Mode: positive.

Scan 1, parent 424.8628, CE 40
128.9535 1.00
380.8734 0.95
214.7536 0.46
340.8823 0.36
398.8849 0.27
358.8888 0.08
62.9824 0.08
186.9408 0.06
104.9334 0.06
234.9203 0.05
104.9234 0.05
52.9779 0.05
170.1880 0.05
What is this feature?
Reads as inorganic or metal-containing ion. Eluted at 1471 s.

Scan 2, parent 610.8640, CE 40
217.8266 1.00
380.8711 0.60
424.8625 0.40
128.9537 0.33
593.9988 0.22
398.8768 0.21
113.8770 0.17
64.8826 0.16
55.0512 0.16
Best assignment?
Reads as inorganic or metal-containing ion. Eluted at 1471 s.

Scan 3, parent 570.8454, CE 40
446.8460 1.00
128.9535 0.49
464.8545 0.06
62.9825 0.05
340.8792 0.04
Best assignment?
Reads as inorganic or metal-containing ion. Eluted at 1473 s.

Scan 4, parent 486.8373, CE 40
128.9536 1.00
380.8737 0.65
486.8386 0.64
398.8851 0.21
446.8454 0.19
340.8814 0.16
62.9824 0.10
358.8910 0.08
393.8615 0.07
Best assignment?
Reads as inorganic or metal-containing ion. The spectrum may be mixed. Eluted at 1475 s.

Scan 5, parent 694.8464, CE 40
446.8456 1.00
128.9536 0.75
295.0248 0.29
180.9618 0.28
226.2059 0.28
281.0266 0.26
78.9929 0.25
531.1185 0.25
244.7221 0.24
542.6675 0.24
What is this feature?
Reads as inorganic or metal-containing ion. This scan alone may not settle the call. Eluted at 1475 s.

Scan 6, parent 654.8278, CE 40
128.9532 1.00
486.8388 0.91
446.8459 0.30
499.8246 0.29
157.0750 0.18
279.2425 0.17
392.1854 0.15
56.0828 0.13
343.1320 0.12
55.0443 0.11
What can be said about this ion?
Reads as inorganic or metal-containing ion. Eluted at 1475 s.

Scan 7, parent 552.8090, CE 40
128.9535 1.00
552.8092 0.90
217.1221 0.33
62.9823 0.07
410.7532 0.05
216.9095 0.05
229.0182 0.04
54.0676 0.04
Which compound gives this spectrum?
Reads as inorganic or metal-containing ion. This scan alone may not settle the call. Eluted at 1477 s.

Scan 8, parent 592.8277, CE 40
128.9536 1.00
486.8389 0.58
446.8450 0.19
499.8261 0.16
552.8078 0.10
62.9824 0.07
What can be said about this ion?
Reads as inorganic or metal-containing ion. Eluted at 1479 s.

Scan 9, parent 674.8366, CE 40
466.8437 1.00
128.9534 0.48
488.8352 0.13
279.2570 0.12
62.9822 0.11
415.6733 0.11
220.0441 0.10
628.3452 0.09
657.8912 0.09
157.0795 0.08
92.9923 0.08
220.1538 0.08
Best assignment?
Reads as inorganic or metal-containing ion. Eluted at 1479 s.

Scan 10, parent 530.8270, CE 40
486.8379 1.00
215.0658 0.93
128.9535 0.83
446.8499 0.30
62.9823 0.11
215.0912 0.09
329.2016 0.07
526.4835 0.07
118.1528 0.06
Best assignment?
Reads as inorganic or metal-containing ion. Eluted at 1480 s.

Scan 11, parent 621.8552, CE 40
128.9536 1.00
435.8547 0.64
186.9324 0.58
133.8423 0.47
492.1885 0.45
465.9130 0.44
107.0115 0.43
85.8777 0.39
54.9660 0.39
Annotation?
Reads as inorganic or metal-containing ion. Eluted at 1491 s.

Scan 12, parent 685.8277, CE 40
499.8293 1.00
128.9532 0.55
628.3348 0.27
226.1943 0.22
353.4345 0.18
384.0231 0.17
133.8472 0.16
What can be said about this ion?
Reads as inorganic or metal-containing ion. This scan alone may not settle the call. Eluted at 1493 s.

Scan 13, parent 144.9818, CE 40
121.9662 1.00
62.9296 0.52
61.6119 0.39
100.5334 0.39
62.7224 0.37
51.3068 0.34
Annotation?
Reads as inorganic or metal-containing ion. Eluted at 1504 s.

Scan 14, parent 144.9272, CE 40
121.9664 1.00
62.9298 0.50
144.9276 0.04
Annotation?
Reads as inorganic or metal-containing ion. The spectrum may be mixed. Eluted at 1524 s.

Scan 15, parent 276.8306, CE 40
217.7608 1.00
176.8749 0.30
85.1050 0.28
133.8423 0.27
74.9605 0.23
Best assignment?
Reads as inorganic or metal-containing ion. Eluted at 1543 s.

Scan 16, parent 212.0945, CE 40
212.0945 1.00 [C7H18NO4S+ precursor]
58.0660 0.13 [C3H8N+ loss of C4H10O4S]
72.0814 0.05 [C4H10N+ loss of C3H8O4S]
50.0421 0.03
Identity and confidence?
[M+H]+ of C7H17NO4S; best candidate, uncertain: C[N+](C)(CCO)CCCS(=O)(=O)[O-]. Eluted at 1574 s.
Candidates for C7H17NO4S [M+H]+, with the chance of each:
- C[N+](C)(CCO)CCCS(=O)(=O)[O-] (0.52)
- none of these (0.48)

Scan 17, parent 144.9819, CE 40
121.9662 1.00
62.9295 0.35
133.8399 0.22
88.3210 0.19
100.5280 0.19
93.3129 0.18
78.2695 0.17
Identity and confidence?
Reads as inorganic or metal-containing ion. This scan alone may not settle the call. Eluted at 1582 s.

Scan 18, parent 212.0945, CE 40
212.0948 1.00 [C7H18NO4S+ precursor]
58.0658 0.09 [C3H8N+ loss of C4H10O4S]
72.0814 0.04 [C4H10N+ loss of C3H8O4S]
100.9252 0.04
126.0753 0.03
Annotation?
[M+H]+ of C7H17NO4S; best candidate, uncertain: C[N+](C)(CCO)CCCS(=O)(=O)[O-]. Eluted at 1651 s.
Candidates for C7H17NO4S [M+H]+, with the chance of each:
- C[N+](C)(CCO)CCCS(=O)(=O)[O-] (0.52)
- none of these (0.48)

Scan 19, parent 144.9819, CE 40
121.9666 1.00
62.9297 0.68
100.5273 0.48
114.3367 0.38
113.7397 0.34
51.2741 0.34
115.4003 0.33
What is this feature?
Reads as inorganic or metal-containing ion. Eluted at 1660 s.

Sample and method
Acquired on: Thermo Q Exactive Orbitrap
Sample metadata: run type: medium control; treatment: untreated; material: DMEM with 10% fetal bovine serum; group: NT; chromatography: HILIC; SeQuant ZIC-pHILIC 5um polymer, 150x2.1mm
Project: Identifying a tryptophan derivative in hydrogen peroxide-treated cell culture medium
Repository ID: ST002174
